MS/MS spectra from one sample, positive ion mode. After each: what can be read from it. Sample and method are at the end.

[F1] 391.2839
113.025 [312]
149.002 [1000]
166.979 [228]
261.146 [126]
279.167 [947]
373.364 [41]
Best ion formula, uncertain: C24H39O4+. A better scan would help confirm this. Much of the strong signal is not assigned to this ion. RT 4468 s.

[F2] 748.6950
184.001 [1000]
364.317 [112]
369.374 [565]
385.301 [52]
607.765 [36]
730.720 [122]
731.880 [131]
Best ion formula, uncertain: C51H90NO2+. A better scan would help confirm this. Much of the strong signal is not assigned to this ion. RT 4472 s.

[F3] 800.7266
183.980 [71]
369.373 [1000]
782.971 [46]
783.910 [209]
Likely the lipid CE 28:5 (C55H90O2, [M+NH4]+). A better scan would help confirm this. RT 4478 s.
Annotated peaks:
369.373 = C24H49O2+

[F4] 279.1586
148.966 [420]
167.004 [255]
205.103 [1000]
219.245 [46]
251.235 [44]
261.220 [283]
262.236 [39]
The ion is C16H23O4+. A better scan would help confirm this. RT 4482 s.

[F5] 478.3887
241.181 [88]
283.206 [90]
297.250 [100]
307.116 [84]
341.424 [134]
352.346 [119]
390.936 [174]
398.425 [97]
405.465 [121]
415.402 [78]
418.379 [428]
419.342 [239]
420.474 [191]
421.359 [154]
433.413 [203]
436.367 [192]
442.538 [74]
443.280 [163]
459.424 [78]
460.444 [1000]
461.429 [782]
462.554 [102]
Best ion formula, uncertain: C29H52NO4+. Much of the strong signal is not assigned to this ion. RT 4484 s.

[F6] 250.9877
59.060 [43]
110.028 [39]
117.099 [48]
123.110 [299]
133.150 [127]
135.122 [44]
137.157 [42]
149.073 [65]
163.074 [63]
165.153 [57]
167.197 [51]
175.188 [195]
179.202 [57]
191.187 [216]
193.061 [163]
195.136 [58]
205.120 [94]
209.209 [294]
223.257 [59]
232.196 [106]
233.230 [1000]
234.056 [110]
Reads as inorganic or metal-containing ion. A better scan would help confirm this. RT 4487 s.

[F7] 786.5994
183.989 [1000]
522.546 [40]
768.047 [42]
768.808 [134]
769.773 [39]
Best ion formula, uncertain: C44H85NO8P+. RT 4491 s.

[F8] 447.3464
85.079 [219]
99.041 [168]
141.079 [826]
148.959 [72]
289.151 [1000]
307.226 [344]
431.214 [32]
Likely formula C28H46O4 ([M+H]+, ion C28H47O4+). Much of the strong signal is not assigned to this ion. RT 4493 s.

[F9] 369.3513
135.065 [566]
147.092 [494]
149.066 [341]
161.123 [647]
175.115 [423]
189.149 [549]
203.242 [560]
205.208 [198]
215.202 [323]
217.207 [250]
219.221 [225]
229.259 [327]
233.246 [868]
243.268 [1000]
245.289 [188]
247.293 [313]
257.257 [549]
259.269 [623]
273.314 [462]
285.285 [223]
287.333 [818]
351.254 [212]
The ion is C27H45+. A better scan would help confirm this. Much of the strong signal is not assigned to this ion. RT 4494 s.

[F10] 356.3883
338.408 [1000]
The ion is C23H50NO+. A better scan would help confirm this. RT 4496 s.

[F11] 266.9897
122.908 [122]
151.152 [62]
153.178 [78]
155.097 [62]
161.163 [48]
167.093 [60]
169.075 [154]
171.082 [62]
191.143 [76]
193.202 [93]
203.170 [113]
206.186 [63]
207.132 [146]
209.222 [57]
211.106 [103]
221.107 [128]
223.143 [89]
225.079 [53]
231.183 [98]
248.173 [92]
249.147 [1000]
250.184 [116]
Reads as inorganic or metal-containing ion. A better scan would help confirm this. RT 4500 s.

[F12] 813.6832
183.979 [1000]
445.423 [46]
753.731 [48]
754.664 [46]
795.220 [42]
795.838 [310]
Likely formula C47H93N2O6P ([M+H]+, ion C47H94N2O6P+). Likely class: Sphingolipids. A better scan would help confirm this. RT 4508 s.

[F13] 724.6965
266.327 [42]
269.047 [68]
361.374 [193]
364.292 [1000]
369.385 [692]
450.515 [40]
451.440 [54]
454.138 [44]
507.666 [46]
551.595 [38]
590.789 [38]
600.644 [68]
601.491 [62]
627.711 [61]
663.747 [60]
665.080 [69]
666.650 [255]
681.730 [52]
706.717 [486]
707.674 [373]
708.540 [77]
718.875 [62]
Best ion formula, uncertain: C49H90NO2+. Much of the strong signal is not assigned to this ion. RT 4511 s.

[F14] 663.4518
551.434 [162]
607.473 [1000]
The ion is C42H64O4P+. A better scan would help confirm this. RT 4512 s.

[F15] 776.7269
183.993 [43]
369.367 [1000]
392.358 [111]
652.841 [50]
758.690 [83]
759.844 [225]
Best ion formula, uncertain: C53H94NO2+. A better scan would help confirm this. Much of the strong signal is not assigned to this ion. RT 4513 s.

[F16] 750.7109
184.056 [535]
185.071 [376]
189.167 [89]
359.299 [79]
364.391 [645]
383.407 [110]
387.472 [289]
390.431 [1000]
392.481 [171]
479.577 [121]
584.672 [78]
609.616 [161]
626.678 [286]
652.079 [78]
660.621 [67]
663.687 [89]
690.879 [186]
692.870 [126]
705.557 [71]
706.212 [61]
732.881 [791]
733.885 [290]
Best ion formula, uncertain: C51H92NO2+. A better scan would help confirm this. Much of the strong signal is not assigned to this ion. RT 4516 s.

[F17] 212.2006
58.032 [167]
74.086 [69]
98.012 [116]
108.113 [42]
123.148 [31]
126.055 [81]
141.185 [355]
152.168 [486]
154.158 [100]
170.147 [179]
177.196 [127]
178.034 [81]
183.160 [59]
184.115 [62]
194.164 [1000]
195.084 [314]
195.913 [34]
Best ion formula, uncertain: C13H26NO+. A better scan would help confirm this. Much of the strong signal is not assigned to this ion. RT 4517 s.

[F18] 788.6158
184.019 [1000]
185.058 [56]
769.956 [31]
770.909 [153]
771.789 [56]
Best ion formula, uncertain: C44H87NO8P+. A better scan would help confirm this. Much of the strong signal is not assigned to this ion. RT 4522 s.

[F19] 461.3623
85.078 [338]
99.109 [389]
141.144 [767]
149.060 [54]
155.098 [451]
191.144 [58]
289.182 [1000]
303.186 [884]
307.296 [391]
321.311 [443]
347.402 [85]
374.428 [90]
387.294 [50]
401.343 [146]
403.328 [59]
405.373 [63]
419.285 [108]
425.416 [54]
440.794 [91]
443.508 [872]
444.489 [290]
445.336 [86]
Best ion formula, uncertain: C29H49O4+. A better scan would help confirm this. Much of the strong signal is not assigned to this ion. RT 4523 s.

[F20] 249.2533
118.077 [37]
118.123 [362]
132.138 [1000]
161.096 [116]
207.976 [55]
Low-mass fragments fit 132.138 C7H18NO+, 118.123 C6H16NO+. No formula scored well. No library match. RT 4523 s.

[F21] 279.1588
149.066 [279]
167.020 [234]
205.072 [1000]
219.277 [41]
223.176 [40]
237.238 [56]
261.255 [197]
The ion is C16H23O4+. A better scan would help confirm this. Much of the strong signal is not assigned to this ion. RT 4542 s.

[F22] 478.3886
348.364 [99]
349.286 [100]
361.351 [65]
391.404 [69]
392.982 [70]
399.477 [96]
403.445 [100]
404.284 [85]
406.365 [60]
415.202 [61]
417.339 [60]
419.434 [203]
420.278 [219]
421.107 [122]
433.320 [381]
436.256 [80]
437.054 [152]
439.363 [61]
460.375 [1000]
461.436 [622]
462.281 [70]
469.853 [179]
Best ion formula, uncertain: C29H52NO4+. RT 4546 s.

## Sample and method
Sample origin: Homo sapiens
MS platform: LTQ Orbitrap Velos
Study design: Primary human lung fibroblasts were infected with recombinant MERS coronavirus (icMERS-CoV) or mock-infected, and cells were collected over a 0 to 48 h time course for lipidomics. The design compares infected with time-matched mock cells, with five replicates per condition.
Time: 36 h
Material: primary lung fibroblasts
Method: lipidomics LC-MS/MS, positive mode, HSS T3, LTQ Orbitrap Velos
Treatment: icMERS-CoV infection
Project: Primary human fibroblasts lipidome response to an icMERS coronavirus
